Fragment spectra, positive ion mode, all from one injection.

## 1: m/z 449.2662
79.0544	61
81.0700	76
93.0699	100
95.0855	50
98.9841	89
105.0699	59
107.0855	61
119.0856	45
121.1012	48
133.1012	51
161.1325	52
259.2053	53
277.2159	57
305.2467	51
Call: Candidate ion formulas, none certain: C22H42O7P+ (95% of fragment height). By mass alone: 161.1325 C12H17+, 133.1012 C10H13+, 121.1012 C9H13+, 119.0856 C9H11+, 107.0855 C8H11+, 105.0699 C8H9+, 95.0855 C7H11+, 93.0699 C7H9+, 81.0700 C6H9+, 79.0544 C6H7+. RT 12.2 min.

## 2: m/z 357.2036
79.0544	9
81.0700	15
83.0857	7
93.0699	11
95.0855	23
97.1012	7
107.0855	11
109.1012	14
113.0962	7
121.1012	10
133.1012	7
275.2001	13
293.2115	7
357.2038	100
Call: Likely formula C20H30O4 ([M+Na]+, ion C20H30NaO4+). RT 12.2 min.
Peak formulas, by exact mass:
- 357.2038: C20H30NaO4+ precursor
- 293.2115: C18H29O3+ loss of C2HNaO
- 275.2001: C18H27O2+ loss of C2H3NaO2
- 133.1012: C10H13+
- 121.1012: C9H13+
- 113.0962: C7H13O+
- 109.1012: C8H13+
- 107.0855: C8H11+
- 97.1012: C7H13+
- 95.0855: C7H11+
- 93.0699: C7H9+
- 83.0857: C6H11+
- 81.0700: C6H9+
- 79.0544: C6H7+

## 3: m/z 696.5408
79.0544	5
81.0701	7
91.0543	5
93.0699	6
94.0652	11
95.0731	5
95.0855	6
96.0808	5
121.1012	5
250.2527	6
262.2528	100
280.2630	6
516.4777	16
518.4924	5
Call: Tentatively the lipid HexCer 34:3;O2 (C40H73NO8, [M+H]+). RT 12.2 min.
Peak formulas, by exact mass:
- 518.4924: C34H64NO2+
- 516.4777: C34H62NO2+
- 280.2630: C18H34NO+
- 262.2528: C18H32N+
- 250.2527: C17H32N+
- 121.1012: C9H13+
- 96.0808: C6H10N+
- 95.0855: C7H11+
- 94.0652: C6H8N+
- 93.0699: C7H9+
- 91.0543: C7H7+
- 81.0701: C6H9+
- 79.0544: C6H7+

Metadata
Species: Solanum lycopersicum
Mass spectrometer: Q Exactive
Run details: time: 24h; method: Scherzo column, positive ESI, Q Exactive; material: Seedling; extract: methanol-water (1:1)
Project: Tomato Endophyte Positive Mode
